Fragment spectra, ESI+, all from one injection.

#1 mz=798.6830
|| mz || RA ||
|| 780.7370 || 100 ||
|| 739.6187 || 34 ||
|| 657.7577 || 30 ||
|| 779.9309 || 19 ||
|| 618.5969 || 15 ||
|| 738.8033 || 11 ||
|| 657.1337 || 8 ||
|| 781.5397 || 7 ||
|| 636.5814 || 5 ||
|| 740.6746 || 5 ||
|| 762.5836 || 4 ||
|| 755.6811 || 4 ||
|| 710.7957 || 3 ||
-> Ion formula probably C47H92NO8+. A better scan would help confirm this. Much of the strong signal is not assigned to this ion. tR 1453 s.

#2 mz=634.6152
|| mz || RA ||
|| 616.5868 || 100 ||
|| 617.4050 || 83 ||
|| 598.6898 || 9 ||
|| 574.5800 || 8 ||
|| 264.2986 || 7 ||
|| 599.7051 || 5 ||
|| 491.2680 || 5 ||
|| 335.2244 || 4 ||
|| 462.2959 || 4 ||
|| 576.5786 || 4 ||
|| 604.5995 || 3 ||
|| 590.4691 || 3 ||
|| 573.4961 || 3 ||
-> Ion formula probably C41H80NO3+. A better scan would help confirm this. Much of the strong signal is not assigned to this ion. tR 1454 s.

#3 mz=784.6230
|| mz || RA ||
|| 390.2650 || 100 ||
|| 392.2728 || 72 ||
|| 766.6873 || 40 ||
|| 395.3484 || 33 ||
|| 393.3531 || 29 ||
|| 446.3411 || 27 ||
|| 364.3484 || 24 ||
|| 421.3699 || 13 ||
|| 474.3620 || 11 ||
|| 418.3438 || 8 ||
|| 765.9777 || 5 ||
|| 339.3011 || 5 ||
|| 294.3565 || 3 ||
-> Probably PE O-40:3, C45H86NO7P, as [M+H]+. (p = 0.74). tR 1455 s.
Peak formulas, by exact mass: 390.2650 = C23H36NO4+; 393.3531 = C29H45+; 421.3699 = C27H49O3+; 446.3411 = C24H49NO4P+

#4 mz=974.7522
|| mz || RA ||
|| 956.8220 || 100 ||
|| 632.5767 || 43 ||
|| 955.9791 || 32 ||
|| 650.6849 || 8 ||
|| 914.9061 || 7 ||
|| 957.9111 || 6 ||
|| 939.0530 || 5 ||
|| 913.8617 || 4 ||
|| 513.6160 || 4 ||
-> Ion formula probably C54H104NO13+. A better scan would help confirm this. Much of the strong signal is not assigned to this ion. tR 1456 s.

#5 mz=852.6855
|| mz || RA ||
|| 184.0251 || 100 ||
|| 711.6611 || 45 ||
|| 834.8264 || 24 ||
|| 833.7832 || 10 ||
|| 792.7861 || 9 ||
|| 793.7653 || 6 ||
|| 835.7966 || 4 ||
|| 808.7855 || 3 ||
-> Ion formula probably C50H95NO7P+. A better scan would help confirm this. tR 1456 s.

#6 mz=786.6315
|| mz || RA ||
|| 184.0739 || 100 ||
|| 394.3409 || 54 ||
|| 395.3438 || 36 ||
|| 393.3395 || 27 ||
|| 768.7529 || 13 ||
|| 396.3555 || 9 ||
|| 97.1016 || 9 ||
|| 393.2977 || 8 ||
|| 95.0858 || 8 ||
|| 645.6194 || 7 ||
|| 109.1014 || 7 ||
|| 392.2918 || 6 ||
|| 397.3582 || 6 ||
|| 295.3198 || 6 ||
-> Low-mass fragments fit 109.1014 C8H13+, 97.1016 C7H13+, 95.0858 C7H11+. No formula scored well. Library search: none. tR 1458 s.

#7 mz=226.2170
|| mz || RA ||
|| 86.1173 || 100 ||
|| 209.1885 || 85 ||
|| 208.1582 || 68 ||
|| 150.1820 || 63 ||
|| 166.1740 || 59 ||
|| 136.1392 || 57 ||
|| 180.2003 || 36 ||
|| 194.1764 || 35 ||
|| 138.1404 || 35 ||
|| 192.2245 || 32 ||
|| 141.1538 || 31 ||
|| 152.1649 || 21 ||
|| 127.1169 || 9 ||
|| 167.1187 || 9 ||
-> Ion formula probably C14H28NO+. Much of the strong signal is not assigned to this ion. tR 1459 s.

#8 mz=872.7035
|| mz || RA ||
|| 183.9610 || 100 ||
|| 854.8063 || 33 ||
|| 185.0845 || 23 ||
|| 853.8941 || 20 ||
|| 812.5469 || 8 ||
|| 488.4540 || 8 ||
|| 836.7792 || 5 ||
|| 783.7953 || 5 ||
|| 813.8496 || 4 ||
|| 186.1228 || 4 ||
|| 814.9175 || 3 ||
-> Ion formula probably C50H97NO8P+. The selected precursor is its M+2 isotope peak. tR 1460 s.

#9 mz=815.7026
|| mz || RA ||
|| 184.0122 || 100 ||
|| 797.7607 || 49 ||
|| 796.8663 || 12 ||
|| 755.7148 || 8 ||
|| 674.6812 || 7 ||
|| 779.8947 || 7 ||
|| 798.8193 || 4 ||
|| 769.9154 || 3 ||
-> Ion formula probably C47H96N2O6P+. tR 1461 s.

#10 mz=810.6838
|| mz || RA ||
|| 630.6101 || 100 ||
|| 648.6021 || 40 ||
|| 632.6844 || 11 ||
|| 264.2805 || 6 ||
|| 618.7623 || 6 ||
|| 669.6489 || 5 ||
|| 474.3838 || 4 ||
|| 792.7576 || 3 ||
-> Probably HexCer 42:1;O3, C48H93NO9, as [M+H-H2O]+. (p = 0.71). tR 1463 s.
Peak formulas, by exact mass: 630.6101 = C46H78+•

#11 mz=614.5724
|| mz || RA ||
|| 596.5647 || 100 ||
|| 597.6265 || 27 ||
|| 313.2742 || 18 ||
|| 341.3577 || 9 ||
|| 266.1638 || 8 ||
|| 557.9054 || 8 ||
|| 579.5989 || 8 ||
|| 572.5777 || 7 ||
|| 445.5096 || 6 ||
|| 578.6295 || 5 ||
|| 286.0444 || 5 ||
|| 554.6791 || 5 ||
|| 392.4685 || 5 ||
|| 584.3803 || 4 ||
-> Probably Cer 37:0;O4, C37H75NO5, as [M+H]+. (p = 0.74). tR 1466 s.
Peak formulas, by exact mass: 313.2742 = C19H37O3+; 596.5647 = C37H74NO4+ loss of H2O

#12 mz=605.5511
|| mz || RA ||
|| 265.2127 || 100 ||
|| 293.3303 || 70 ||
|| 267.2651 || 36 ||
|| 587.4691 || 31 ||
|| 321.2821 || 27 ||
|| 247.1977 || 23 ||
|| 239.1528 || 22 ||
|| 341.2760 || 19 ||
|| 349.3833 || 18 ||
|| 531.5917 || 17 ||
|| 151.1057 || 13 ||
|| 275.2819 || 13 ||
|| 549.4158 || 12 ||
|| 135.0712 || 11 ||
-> Composition C39H73O4+; not identified further. A better scan would help confirm this. Much of the strong signal is not assigned to this ion. tR 1466 s.

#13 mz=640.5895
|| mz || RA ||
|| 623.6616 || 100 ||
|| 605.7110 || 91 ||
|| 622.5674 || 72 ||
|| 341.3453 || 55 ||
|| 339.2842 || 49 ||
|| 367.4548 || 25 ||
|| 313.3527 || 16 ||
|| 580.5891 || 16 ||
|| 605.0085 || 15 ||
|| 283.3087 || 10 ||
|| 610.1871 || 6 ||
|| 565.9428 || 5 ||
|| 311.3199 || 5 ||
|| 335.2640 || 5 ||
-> Ion formula probably C39H78NO5+. Much of the strong signal is not assigned to this ion. tR 1467 s.

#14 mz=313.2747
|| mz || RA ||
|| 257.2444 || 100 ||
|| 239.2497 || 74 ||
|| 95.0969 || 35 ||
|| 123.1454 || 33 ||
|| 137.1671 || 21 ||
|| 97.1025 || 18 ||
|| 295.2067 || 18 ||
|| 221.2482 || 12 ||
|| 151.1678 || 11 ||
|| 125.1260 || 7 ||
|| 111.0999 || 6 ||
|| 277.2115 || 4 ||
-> Composition C19H37O3+; not identified further. A better scan would help confirm this. Much of the strong signal is not assigned to this ion. tR 1467 s.

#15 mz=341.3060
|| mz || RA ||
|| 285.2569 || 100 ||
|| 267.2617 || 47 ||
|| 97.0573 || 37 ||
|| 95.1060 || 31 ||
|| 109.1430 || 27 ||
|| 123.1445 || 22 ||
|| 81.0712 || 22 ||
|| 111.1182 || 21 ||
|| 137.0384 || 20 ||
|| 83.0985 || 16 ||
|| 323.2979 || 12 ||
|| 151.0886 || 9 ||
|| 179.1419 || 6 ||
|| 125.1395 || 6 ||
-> Ion formula probably C21H41O3+. May be an in-source fragment. Much of the strong signal is not assigned to this ion. tR 1468 s.

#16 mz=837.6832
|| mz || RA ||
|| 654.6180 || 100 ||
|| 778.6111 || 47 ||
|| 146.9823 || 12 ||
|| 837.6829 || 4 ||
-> Probably SM 42:1;O2, C47H95N2O6P, as [M+Na]+. (p = 0.83). tR 1468 s.
Peak formulas, by exact mass: 146.9823 = C2H5NaO4P+; 778.6111 = C44H86NNaO6P+ loss of C3H9N; 837.6829 = C47H95N2NaO6P+ precursor

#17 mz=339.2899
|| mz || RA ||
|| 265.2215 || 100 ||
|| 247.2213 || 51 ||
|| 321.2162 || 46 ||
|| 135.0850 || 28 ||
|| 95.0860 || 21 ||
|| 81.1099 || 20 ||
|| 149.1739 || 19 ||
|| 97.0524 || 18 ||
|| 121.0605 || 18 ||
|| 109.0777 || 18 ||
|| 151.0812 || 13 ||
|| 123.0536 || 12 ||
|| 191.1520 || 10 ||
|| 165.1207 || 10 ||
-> Composition C21H39O3+; not identified further. A better scan would help confirm this. Much of the strong signal is not assigned to this ion. tR 1469 s.

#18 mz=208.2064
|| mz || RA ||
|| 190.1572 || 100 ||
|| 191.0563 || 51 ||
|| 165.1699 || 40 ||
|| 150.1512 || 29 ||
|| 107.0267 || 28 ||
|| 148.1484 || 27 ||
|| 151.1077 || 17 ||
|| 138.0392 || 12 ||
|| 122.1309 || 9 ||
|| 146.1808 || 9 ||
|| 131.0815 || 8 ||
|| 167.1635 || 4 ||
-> Ion formula probably C14H26N+. A better scan would help confirm this. Much of the strong signal is not assigned to this ion. tR 1470 s.

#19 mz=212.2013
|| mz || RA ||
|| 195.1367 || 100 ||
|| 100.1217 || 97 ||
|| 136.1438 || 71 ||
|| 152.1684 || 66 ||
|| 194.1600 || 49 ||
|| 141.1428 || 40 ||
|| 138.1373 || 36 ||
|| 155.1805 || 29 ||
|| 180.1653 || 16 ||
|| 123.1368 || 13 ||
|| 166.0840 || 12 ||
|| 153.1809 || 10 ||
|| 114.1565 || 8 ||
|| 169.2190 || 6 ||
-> Ion formula probably C13H26NO+. Much of the strong signal is not assigned to this ion. tR 1471 s.

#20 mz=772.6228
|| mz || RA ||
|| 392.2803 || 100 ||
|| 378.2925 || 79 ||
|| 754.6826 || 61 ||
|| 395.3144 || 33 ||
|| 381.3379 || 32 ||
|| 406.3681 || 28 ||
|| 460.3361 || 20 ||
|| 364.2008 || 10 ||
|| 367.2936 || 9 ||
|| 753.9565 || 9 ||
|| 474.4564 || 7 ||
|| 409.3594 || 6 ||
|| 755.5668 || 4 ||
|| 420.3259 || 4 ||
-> Tentatively the lipid PC O-36:2 (C44H86NO7P, [M+H]+). (p = 0.64). tR 1473 s.
Peak formulas, by exact mass: 381.3379 = C24H45O3+; 392.2803 = C23H38NO4+; 406.3681 = C26H48NO2+

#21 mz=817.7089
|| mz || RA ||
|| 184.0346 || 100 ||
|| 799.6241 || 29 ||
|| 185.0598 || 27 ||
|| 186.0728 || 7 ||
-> Ion formula probably C47H96N2O6P+. The selected precursor is its M+2 isotope peak. tR 1475 s.

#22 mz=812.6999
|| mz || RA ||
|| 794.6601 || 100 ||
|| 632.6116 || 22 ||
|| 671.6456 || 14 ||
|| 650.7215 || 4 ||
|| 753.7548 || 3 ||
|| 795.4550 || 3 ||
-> Ion formula probably C48H94NO8+. tR 1476 s.

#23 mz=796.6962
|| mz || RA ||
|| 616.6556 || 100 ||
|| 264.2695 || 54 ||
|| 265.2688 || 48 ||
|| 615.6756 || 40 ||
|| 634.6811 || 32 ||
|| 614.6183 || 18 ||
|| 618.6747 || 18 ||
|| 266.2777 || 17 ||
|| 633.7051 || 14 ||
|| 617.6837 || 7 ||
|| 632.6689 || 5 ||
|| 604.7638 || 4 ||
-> Composition C48H92NO7+; not identified further. The selected precursor is its M+2 isotope peak. tR 1477 s.

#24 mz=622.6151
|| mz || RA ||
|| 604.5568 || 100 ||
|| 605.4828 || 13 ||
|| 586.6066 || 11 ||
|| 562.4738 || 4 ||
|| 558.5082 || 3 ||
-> Composition C40H80NO3+; not identified further. A better scan would help confirm this. Much of the strong signal is not assigned to this ion. tR 1480 s.

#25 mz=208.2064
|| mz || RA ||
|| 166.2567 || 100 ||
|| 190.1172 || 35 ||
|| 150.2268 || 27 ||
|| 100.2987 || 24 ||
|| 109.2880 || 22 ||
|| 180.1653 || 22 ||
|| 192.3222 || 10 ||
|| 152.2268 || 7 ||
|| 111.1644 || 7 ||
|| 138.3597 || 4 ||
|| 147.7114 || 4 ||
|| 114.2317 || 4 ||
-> Ion formula probably C14H26N+. A better scan would help confirm this. Much of the strong signal is not assigned to this ion. tR 1482 s.

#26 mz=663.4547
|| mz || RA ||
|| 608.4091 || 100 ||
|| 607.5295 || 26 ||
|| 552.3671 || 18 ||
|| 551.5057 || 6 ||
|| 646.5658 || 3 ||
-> Composition C42H64O4P+; not identified further. A better scan would help confirm this. tR 1482 s.

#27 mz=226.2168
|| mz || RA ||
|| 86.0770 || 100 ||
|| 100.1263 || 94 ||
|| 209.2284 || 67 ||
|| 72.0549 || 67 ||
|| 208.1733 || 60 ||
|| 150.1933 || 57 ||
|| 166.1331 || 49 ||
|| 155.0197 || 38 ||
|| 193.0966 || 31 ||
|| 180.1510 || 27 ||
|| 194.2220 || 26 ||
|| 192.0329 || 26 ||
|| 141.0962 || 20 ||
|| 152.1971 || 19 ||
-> Ion formula probably C14H28NO+. A better scan would help confirm this. Much of the strong signal is not assigned to this ion. tR 1484 s.

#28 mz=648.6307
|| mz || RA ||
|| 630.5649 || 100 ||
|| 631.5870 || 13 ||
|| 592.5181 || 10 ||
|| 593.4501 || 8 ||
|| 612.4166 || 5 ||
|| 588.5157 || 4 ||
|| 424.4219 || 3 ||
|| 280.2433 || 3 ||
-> Ion formula probably C42H82NO3+. A better scan would help confirm this. Much of the strong signal is not assigned to this ion. tR 1487 s.

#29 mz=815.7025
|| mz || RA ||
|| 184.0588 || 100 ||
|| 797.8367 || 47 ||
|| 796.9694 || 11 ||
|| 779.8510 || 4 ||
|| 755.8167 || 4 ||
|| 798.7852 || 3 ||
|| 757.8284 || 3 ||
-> Ion formula probably C47H96N2O6P+. A better scan would help confirm this. tR 1487 s.

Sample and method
Source: Homo sapiens
MS platform: LTQ Orbitrap Velos
Strain: HEK293T-ACE2
Treatment: SARS-CoV-2 infection (USA-WA1/2020)
Time: 24 h
Material: cells
Dataset: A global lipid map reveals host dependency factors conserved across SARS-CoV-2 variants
